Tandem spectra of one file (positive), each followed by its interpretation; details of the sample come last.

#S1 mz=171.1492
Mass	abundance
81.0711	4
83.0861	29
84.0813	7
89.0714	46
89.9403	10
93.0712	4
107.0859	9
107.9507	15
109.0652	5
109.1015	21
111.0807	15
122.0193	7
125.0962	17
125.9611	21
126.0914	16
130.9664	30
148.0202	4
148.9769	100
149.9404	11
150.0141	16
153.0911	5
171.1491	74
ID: Ion formula probably C9H19N2O+. Observed at 2.2 min.

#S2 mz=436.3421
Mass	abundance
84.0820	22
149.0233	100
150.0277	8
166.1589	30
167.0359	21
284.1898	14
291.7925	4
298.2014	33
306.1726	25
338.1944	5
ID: Ion formula probably C26H46NO4+. Class: Benzene and substituted derivatives. A better scan would help confirm this. Observed at 2.2 min.
Peak formulas, by exact mass: 149.0233 C8H5O3+; 166.1589 C11H20N+; 298.2014 C16H28NO4+

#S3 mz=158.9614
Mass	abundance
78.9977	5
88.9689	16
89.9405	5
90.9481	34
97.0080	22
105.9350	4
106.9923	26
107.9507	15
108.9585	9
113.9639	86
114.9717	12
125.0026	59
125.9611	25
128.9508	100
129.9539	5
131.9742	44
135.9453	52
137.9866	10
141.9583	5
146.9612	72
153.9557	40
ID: Reads as inorganic or metal-containing ion. Observed at 2.2 min.

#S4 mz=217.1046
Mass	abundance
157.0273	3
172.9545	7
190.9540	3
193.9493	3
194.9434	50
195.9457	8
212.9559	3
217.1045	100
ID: Reads as inorganic or metal-containing ion. Observed at 2.2 min.

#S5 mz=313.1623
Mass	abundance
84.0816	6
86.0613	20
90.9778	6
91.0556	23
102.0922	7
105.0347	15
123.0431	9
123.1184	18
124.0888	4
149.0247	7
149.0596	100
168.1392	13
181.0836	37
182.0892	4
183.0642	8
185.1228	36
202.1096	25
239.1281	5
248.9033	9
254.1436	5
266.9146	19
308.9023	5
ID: By mass alone: 102.0922 C5H12NO+, 84.0816 C5H10N+. Formula: undetermined. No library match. Observed at 2.2 min.

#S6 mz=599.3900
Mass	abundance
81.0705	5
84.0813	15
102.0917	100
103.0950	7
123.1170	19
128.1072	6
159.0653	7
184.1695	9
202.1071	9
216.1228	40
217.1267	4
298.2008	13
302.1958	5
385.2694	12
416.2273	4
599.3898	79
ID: By mass alone: 128.1072 C7H14NO+, 123.1170 C9H15+, 102.0917 C5H12NO+, 84.0813 C5H10N+, 81.0705 C6H9+. Formula: undetermined. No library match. Observed at 2.2 min.

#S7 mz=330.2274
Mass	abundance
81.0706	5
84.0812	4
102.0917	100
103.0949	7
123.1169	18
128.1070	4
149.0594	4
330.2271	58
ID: Ion C17H32NO5+, likely [M+H]+ of C17H31NO5; structure open. Class: Fatty Acyls. Observed at 2.3 min.
Candidates for C17H31NO5 [M+H]+, with the chance of each: CCOC(=O)CCC(=O)OC1CC(C)(C)N(CCO)C(C)(C)C1 (in silico): 0.20; CCOC(=O)CCC(=O)OC(C)N1C(C)(C)CC(O)CC1(C)C: 0.03; not listed: 0.77
Peak formulas, by exact mass: 81.0706 C6H9+; 84.0812 C5H10N+; 102.0917 C5H12NO+; 123.1169 C9H15+; 128.1070 C7H14NO+; 149.0594 C9H9O2+; 330.2271 precursor

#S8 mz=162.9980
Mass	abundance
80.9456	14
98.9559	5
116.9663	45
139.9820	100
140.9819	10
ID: Reads as inorganic or metal-containing ion. Observed at 2.3 min.

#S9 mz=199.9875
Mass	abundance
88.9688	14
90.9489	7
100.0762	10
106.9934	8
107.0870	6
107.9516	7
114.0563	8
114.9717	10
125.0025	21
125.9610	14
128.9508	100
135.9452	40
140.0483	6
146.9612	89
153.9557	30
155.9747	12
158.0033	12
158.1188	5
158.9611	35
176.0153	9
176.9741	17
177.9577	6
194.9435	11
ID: Reads as inorganic or metal-containing ion. Observed at 2.3 min.

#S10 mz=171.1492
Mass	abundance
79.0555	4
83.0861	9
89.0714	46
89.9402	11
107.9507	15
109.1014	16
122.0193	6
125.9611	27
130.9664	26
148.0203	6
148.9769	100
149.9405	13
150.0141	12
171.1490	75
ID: Ion formula probably C9H19N2O+. Another ion of the same compound would help confirm this. Some main peaks are unassigned, so the spectrum may be mixed. Observed at 2.3 min.

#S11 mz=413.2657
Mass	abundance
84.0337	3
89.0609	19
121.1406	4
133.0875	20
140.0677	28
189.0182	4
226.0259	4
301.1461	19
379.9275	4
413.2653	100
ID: Ion formula probably C24H38NaO4+. Observed at 2.3 min.

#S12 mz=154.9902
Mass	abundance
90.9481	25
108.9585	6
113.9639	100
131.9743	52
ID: Reads as inorganic or metal-containing ion. Observed at 2.3 min.

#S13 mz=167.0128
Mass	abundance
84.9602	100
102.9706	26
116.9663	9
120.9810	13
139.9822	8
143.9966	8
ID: Reads as inorganic or metal-containing ion. Observed at 2.3 min.

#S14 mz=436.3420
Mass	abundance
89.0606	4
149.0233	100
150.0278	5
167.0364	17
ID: Ion C26H46NO4+, likely [M+NH4]+ of C26H42O4; structure open. Class: Benzene and substituted derivatives. Observed at 2.3 min.
Candidates for C26H42O4 [M+NH4]+, with the chance of each: Dinonyl phthalate, CCCCCCCCCOC(=O)c1ccccc1C(=O)OCCCCCCCCC: 0.10; dinonan-2-yl benzene-1,3-dicarboxylate, CCCCCCCC(C)OC(=O)c1cccc(C(=O)OC(C)CCCCCCC)c1: 0.03; Di(2,6-dimethyl-4-heptyl) phthalate, CC(C)CC(CC(C)C)OC(=O)c1ccccc1C(=O)OC(CC(C)C)CC(C)C: 0.03; not listed: 0.84
Peak formulas, by exact mass: 149.0233 C8H5O3+

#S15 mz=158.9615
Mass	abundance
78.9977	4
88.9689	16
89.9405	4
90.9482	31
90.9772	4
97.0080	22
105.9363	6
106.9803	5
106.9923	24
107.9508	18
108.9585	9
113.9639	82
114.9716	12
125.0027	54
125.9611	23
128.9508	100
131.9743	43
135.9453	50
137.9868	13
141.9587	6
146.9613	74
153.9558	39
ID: Reads as inorganic or metal-containing ion. Observed at 2.3 min.

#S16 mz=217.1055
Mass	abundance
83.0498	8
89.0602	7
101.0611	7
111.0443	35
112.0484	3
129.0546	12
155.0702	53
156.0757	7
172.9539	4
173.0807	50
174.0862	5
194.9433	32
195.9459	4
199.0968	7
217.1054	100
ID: Ion formula probably C9H14N4NaO+. This spectrum alone may not be enough to confirm it. Observed at 2.3 min.

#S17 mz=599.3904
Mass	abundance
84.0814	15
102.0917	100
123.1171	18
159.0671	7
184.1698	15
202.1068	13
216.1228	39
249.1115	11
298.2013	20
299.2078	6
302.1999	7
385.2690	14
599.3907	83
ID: By mass alone: 159.0671 C8H7N4+, 123.1171 C9H15+, 102.0917 C5H12NO+, 84.0814 C5H10N+. Formula: undetermined. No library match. Observed at 2.3 min.

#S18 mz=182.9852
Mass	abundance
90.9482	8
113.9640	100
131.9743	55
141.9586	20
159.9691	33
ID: Reads as inorganic or metal-containing ion. Observed at 2.4 min.

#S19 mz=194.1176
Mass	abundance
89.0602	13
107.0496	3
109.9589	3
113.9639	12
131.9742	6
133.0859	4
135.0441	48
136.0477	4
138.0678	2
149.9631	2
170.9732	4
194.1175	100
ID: Ion formula probably C11H16NO2+. Observed at 2.4 min.
Candidates for C11H16NO2 [M]+, with the chance of each: (4-carboxyphenyl)methyl-trimethylazanium, C[N+](C)(C)Cc1ccc(C(=O)O)cc1: 0.12; not listed: 0.88
Peak formulas, by exact mass: 107.0496 C7H7O+ (C4H9NO lost); 135.0441 C8H7O2+ (C3H9N lost); 194.1175 precursor

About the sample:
Organism: Homo sapiens
Acquired on: Q Exactive
Preparation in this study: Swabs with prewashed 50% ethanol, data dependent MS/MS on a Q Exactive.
Material: skin or object surface swab
Extract: 50% ethanol swab
Data set: MS Group 4 Person 4.1 through 4.4
Repository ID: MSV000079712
